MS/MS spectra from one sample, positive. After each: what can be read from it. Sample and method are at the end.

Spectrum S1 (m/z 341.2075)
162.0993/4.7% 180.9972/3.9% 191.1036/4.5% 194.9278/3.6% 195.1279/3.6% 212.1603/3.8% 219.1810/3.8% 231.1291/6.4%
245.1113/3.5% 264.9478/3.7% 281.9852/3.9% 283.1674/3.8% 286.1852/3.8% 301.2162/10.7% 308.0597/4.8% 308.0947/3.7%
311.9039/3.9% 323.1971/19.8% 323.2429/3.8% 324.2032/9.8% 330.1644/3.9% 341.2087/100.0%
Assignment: Ion formula probably C20H30NaO3+. Another ion of the same compound would help confirm this. Retention 5.3 min.

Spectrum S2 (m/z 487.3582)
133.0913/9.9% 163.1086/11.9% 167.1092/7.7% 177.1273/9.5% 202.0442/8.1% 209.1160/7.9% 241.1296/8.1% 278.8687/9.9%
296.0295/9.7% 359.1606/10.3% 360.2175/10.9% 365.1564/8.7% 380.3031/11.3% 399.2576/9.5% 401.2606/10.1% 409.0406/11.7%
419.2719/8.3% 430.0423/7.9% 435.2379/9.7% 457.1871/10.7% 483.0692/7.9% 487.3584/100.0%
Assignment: Ion formula probably C25H52NaO7+. Another ion of the same compound would help confirm this. Retention 6.5 min.

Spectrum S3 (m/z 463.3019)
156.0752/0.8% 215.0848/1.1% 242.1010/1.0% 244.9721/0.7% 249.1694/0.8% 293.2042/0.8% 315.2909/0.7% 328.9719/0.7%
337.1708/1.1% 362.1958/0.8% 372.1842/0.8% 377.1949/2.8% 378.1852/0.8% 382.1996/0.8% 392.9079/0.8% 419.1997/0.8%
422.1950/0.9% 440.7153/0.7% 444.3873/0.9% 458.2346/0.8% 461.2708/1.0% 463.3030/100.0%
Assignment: Ion formula probably C25H44NaO6+. Another ion of the same compound would help confirm this. Retention 6.5 min.

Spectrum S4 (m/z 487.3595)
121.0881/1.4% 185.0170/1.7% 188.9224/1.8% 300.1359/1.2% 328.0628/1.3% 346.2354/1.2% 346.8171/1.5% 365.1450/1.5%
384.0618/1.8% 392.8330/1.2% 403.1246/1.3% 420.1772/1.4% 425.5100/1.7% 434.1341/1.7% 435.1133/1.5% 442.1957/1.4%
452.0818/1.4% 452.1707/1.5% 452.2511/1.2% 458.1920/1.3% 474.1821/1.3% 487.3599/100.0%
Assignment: Ion formula probably C25H52NaO7+. Another ion of the same compound would help confirm this. Retention 6.6 min.

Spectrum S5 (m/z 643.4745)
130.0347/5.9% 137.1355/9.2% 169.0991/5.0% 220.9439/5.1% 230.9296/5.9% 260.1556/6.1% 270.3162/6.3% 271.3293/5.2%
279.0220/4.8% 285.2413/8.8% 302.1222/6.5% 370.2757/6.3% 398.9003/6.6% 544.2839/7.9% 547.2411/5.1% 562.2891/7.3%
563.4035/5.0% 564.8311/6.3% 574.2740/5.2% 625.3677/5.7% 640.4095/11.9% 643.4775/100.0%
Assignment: Ion formula probably C34H68NaO9+. Another ion of the same compound would help confirm this. Retention 6.8 min.

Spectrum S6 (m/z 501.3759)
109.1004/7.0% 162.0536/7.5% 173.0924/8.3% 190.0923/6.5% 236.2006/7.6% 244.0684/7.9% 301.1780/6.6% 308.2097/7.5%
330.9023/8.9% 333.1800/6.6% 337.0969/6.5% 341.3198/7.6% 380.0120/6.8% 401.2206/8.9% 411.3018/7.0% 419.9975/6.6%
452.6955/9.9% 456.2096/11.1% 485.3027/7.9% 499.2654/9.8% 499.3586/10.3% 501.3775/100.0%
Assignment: Ion formula C26H54NaO7+; adduct and structure open. Another ion of the same compound would help confirm this. Retention 7.0 min.

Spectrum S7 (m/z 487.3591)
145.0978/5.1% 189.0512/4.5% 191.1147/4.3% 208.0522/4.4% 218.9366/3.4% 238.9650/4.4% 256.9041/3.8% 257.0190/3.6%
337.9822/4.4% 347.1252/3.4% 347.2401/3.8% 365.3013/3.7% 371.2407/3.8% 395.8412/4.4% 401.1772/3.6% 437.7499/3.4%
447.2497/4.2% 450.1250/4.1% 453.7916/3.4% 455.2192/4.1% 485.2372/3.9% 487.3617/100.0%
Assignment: Ion formula probably C25H52NaO7+. Another ion of the same compound would help confirm this. Retention 7.3 min.

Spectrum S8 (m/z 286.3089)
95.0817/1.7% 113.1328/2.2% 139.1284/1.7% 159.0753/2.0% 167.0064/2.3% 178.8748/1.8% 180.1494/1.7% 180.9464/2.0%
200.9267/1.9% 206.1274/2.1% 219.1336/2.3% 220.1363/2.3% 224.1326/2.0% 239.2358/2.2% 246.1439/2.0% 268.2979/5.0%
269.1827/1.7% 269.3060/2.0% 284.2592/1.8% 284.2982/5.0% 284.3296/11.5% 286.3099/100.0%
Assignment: Ion formula probably C18H40NO+. A better scan would help confirm this. Retention 7.4 min.

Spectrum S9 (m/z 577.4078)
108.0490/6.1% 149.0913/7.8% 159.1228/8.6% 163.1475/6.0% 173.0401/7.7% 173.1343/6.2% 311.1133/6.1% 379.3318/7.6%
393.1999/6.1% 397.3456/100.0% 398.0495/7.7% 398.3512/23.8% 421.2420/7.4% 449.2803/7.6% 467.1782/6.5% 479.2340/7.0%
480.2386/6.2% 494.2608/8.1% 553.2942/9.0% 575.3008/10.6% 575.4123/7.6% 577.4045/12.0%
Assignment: Ion formula probably C34H57O7+. (p = 0.58). Retention 7.5 min.
Assigned peaks: m/z 163.1475 C12H19+; m/z 173.1343 C13H17+; m/z 311.1133 C15H19O7+; m/z 379.3318 C28H43+; m/z 397.3456 C28H45O+; m/z 577.4045 precursor
Chance of each structure for C34H56O7 [M+H]+: 0.12 CC1CCC2(CC3CC4C5CCC6CC(OC7OC(CO)C(O)C(O)C7O)CCC6(C)C5CCC4(C)C3C2C)OC1; 0.07 CC(C)C(C)CCC(C)C1CCC2C3CC=C4CC(OC5OC(CO)C(O)C(O)C5O)CCC4(C)C3C(=O)CC12C; 0.81 not listed

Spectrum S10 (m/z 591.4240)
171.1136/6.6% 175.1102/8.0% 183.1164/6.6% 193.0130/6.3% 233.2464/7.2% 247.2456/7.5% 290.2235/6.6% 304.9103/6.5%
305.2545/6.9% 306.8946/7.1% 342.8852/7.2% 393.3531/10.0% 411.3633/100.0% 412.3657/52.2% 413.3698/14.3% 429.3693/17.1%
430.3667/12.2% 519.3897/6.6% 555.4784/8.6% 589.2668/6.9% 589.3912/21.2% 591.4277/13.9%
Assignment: Ion formula probably C35H59O7+. (p = 0.83). Retention 7.9 min.
Assigned peaks: m/z 175.1102 C12H15O+; m/z 183.1164 C14H15+; m/z 193.0130 C9H5O5+; m/z 393.3531 C29H45+; m/z 411.3633 C29H47O+; m/z 429.3693 C29H49O2+; m/z 591.4277 precursor

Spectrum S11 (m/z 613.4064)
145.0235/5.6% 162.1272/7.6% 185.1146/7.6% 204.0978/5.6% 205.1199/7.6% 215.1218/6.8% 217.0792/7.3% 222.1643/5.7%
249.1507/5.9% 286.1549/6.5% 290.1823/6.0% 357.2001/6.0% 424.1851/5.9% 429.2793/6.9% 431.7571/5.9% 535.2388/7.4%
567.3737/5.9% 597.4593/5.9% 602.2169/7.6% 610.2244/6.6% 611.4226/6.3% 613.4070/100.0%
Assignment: Ion formula C35H58NaO7+; adduct and structure open. Another ion of the same compound would help confirm this. Retention 7.9 min.

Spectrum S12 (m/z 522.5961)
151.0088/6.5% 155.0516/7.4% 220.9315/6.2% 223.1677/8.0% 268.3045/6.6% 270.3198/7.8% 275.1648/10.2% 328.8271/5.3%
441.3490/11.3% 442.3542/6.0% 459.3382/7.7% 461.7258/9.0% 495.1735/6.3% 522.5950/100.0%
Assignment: Ion formula probably C36H76N+. A better scan would help confirm this. Retention 8.1 min.

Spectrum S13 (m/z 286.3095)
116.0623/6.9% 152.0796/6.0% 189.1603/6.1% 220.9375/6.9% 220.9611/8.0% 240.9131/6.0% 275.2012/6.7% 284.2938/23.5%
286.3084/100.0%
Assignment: Ion formula C18H40NO+; adduct and structure open. A better scan would help confirm this. Retention 9.1 min.

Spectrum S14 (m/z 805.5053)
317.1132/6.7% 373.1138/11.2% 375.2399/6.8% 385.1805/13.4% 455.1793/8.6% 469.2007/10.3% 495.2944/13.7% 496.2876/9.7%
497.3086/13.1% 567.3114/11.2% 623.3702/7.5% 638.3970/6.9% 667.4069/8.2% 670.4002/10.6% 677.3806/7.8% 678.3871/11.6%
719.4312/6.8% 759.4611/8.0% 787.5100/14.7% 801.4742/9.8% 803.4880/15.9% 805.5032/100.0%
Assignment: Ion formula probably C40H78KO13+. Another ion of the same compound would help confirm this. Retention 9.4 min.

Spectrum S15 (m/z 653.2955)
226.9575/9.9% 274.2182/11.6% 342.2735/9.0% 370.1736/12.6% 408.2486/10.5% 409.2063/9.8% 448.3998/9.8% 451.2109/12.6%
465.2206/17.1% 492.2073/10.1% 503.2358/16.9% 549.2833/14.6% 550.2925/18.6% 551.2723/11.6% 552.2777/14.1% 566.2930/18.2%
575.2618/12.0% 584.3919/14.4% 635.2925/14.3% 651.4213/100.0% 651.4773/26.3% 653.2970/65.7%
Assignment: Ion formula probably C37H41N4O7+. A better scan would help confirm this. Retention 9.7 min.

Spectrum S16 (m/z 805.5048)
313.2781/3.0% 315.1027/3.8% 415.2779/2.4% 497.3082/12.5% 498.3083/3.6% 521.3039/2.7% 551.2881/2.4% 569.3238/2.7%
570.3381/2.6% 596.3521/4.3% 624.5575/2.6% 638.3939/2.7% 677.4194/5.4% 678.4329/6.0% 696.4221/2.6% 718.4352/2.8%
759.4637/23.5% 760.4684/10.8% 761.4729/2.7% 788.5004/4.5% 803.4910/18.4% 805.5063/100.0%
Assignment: Ion C43H74NaO12+, likely [M+Na]+ of C43H74O12; structure open. A better scan would help confirm this. (p = 0.71). Retention 9.8 min.
Assigned peaks: m/z 415.2779 C24H40NaO4+; m/z 521.3039 C27H46NaO8+; m/z 569.3238 C28H50NaO10+; m/z 759.4637 C41H68NaO11+ (loss of C2H6O); m/z 805.5063 precursor

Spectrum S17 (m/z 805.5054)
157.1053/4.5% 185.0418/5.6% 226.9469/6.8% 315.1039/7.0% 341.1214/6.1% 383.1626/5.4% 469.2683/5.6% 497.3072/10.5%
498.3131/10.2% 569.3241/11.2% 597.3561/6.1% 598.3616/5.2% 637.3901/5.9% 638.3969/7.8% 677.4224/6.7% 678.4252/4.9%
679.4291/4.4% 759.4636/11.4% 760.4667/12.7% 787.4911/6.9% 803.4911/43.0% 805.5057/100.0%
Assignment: Ion formula probably C43H74NaO12+. A better scan would help confirm this. (p = 0.72). Retention 9.8 min.
Assigned peaks: m/z 185.0418 C6H10NaO5+; m/z 469.2683 C21H41O11+; m/z 569.3241 C28H50NaO10+; m/z 759.4636 C41H68NaO11+ (loss of C2H6O); m/z 787.4911 C43H72NaO11+ (loss of H2O); m/z 805.5057 precursor

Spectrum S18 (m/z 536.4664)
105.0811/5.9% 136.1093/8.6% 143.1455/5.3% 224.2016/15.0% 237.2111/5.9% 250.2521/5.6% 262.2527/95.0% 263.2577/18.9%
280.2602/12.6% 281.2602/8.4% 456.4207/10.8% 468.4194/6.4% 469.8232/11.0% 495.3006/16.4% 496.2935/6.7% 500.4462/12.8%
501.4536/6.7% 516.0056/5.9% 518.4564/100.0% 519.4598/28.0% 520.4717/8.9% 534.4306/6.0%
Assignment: Ion C33H62NO4+, likely [M+H]+ of C33H61NO4; structure open. (p = 0.77). Retention 10.2 min.
Assigned peaks: m/z 224.2016 C14H26NO+; m/z 250.2521 C17H32N+; m/z 262.2527 C18H32N+; m/z 280.2602 C18H34NO+; m/z 456.4207 C31H54NO+ (loss of C2H8O3); m/z 468.4194 C32H54NO+ (loss of CH8O3); m/z 500.4462 C33H58NO2+ (loss of 2 H2O); m/z 518.4564 C33H60NO3+ (loss of H2O)

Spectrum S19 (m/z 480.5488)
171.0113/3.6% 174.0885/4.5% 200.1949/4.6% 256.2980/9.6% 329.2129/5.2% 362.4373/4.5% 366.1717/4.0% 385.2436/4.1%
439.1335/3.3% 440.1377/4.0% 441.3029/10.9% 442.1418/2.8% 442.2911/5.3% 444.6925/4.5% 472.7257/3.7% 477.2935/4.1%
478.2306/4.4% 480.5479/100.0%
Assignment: Ion formula probably C33H70N+. A better scan would help confirm this. Retention 11.1 min.

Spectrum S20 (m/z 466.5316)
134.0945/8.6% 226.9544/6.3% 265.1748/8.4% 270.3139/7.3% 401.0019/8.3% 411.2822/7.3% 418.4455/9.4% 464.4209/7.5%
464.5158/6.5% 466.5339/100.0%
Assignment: Ion formula probably C32H68N+. A better scan would help confirm this. Retention 11.3 min.

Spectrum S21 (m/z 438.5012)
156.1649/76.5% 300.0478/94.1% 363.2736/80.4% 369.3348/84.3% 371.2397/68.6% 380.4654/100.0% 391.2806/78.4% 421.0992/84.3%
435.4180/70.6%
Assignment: Ion formula probably C30H64N+. A better scan would help confirm this. Some main peaks are unassigned, so the spectrum may be mixed. Retention 11.5 min.

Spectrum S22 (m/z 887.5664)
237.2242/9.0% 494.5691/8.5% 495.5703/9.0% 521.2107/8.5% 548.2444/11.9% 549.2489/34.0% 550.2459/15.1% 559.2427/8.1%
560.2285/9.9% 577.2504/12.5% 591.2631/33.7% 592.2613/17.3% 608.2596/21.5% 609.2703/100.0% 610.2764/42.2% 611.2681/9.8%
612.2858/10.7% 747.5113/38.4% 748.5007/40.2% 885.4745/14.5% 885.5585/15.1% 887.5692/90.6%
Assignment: Ion formula probably C55H75N4O6+. Class: Tetrapyrroles and derivatives. (p = 0.60). Retention 11.6 min.
Assigned peaks: m/z 521.2107 C32H29N2O5+; m/z 548.2444 C35H34NO5+; m/z 549.2489 C33H33N4O4+; m/z 559.2427 C37H35O5+; m/z 577.2504 C34H33N4O5+; m/z 591.2631 C35H35N4O5+; m/z 609.2703 C35H37N4O6+; m/z 887.5692 precursor
Chance of each structure for C55H74N4O6 [M+H]+: 0.15 Bacteriochlorophyll B, CC=C1c2cc3[nH]c4c(c3C)C(=O)C(C(=O)OC)c4c3nc(cc4[nH]c(cc(n2)C1C)c(C(C)=O)c4C)C(C)C3CCC(=O)OCC=C(C)CCCC(C)CCCC(C)CCCC(C)C; 0.05 C=Cc1c2[nH]c(c1C)C=C1NC(=C3c4[nH]c(c(C)c4C(=O)C3C(=O)OC)C=c3[nH]c(c(C=O)c3CC)=C2)C(CCC(=O)OCC=C(C)CCCC(C)CCCC(C)CCCC(C)C)C1C; 0.04 C=Cc1c(=CO)c2cc3nc(c4c5nc(cc6[nH]c(cc1[nH]2)c(C)c6CC)=C(C)C5=C(O)C4C(=O)OC)C(CCC(=O)OCC=C(C)CCCC(C)CCCC(C)CCCC(C)C)C3C; 0.76 not listed

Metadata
Source: Cyanobacteria
MS platform: maXis
Preparation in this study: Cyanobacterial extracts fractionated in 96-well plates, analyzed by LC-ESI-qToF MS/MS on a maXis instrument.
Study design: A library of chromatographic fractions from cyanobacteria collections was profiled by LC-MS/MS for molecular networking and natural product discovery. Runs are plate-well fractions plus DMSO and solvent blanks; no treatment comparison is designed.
Sample metadata: method: LC-ESI-qToF MS/MS, maXis
Dataset: Cyanobacteria
